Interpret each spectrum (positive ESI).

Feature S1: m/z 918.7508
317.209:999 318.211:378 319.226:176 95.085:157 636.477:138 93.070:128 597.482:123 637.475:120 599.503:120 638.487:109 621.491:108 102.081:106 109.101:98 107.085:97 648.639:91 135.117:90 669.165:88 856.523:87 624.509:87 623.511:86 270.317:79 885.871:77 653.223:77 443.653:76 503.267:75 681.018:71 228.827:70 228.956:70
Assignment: The ion is C59H100NO6+. Retention 26.1 min.

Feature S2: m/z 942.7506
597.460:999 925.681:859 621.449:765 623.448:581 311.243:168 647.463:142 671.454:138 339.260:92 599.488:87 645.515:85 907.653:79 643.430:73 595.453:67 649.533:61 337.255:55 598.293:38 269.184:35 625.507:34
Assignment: Ion formula probably C61H100NO6+. This scan alone may not settle the call. Retention 26.1 min.

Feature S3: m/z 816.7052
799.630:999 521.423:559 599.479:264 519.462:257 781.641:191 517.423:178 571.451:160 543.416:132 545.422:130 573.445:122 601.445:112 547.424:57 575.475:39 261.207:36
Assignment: Peaks explained: 519.462 C30H63O6+, 517.423 C33H57O4+. Ion formula probably C51H94NO6+. Some main peaks are unassigned, so the spectrum may be mixed. Retention 26.1 min.

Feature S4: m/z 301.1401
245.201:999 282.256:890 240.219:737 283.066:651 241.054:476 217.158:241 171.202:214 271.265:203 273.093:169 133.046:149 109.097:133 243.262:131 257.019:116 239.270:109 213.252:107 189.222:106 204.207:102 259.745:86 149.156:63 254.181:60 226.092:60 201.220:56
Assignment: Ion formula probably C16H22NaO4+. This scan alone may not settle the call. Retention 26.1 min.

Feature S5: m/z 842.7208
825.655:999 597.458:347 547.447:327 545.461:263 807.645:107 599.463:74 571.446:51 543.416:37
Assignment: Ion formula probably C53H96NO6+. Some main peaks are unassigned, so the spectrum may be mixed. Retention 26.2 min.

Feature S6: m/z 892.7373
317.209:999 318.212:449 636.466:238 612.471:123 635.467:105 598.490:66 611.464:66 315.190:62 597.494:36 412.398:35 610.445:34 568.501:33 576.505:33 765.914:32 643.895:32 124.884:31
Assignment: Ion formula probably C57H98NO6+. This scan alone may not settle the call. Retention 26.2 min.

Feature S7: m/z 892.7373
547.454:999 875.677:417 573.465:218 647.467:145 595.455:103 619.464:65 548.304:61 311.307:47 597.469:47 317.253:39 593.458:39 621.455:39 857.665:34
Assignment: Ion formula probably C57H98NO6+. This scan alone may not settle the call. Retention 26.2 min.

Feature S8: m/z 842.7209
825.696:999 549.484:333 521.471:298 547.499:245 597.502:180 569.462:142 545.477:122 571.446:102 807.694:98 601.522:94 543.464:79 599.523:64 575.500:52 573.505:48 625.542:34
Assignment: Mass differences fit NH3 to 825.696. Peaks explained: 825.696 C53H93O6+, 521.471 C37H61O+. Ion formula probably C53H96NO6+. Retention 26.3 min.

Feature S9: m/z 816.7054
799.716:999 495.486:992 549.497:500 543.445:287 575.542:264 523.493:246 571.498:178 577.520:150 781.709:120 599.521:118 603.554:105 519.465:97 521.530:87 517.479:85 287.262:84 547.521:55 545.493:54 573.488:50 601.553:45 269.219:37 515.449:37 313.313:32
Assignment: Assigned ions: 603.554 C36H75O6+, 577.520 C37H69O4+. Ion formula probably C51H94NO6+. Retention 26.4 min.

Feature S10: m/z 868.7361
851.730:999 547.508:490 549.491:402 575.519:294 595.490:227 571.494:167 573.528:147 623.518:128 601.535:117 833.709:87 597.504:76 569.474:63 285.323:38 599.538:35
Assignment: The ion is C55H98NO6+. Class: Glycerolipids. This scan alone may not settle the call. Confidence 0.91. Retention 26.5 min.

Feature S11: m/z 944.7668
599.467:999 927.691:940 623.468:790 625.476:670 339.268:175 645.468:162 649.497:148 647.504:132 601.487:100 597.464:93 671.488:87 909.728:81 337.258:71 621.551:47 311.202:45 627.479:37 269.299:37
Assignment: Peaks explained: 623.468 C40H63O5+, 599.467 C38H63O5+. Likely formula C61H98O6 ([M+NH4]+, ion C61H102NO6+). Confidence 0.82. Retention 26.5 min.

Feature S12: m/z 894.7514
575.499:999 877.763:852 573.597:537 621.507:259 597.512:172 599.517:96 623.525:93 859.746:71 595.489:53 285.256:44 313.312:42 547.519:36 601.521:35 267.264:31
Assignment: Fragments: 623.525 C38H71O6+, 621.507 C38H69O6+, 573.597 C40H77O+. Ion formula probably C57H100NO6+. Retention 26.6 min.

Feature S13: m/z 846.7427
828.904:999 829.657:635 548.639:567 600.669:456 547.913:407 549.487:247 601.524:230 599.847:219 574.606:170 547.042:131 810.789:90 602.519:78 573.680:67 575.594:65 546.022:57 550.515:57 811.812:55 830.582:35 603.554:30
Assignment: Ion formula probably C53H98NO6+. The selected precursor is its M+2 isotope peak. Retention 26.6 min.

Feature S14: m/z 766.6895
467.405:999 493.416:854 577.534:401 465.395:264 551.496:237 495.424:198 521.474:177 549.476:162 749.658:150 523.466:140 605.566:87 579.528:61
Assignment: The ion is C47H92NO6+. Retention 26.6 min.

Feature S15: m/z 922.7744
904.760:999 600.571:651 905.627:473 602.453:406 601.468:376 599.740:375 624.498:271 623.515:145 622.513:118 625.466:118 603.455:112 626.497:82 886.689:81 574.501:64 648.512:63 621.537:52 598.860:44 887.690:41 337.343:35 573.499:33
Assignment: The ion is C59H102NO6+. The selected precursor is its M+2 isotope peak. Retention 26.6 min.

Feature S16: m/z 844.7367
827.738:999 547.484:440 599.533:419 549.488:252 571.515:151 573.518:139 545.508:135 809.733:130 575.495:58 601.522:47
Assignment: Ion formula probably C53H98NO6+. Confidence 0.86. Retention 26.7 min.

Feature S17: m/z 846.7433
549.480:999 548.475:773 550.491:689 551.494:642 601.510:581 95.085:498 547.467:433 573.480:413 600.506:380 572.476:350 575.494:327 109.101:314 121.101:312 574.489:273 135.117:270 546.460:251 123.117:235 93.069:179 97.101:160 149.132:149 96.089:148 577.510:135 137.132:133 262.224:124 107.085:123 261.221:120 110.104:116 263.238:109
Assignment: The ion is C53H98NO6+. The selected precursor is its M+2 isotope peak. Retention 26.7 min.

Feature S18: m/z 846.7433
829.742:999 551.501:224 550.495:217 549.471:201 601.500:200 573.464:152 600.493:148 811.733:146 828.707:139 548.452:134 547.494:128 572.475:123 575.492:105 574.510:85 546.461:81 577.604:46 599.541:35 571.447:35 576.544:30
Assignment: The ion is C53H98NO6+. The selected precursor is its M+2 isotope peak. Retention 26.7 min.

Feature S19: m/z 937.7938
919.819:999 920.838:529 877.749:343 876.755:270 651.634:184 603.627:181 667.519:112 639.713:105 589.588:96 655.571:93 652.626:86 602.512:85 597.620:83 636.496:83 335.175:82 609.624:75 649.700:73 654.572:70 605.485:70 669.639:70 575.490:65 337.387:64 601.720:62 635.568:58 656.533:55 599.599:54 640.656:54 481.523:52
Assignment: Ion formula probably C59H105N2O6+. Another ion of the same compound would help confirm this. Retention 26.7 min.

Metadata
Source: Homo sapiens
Preparation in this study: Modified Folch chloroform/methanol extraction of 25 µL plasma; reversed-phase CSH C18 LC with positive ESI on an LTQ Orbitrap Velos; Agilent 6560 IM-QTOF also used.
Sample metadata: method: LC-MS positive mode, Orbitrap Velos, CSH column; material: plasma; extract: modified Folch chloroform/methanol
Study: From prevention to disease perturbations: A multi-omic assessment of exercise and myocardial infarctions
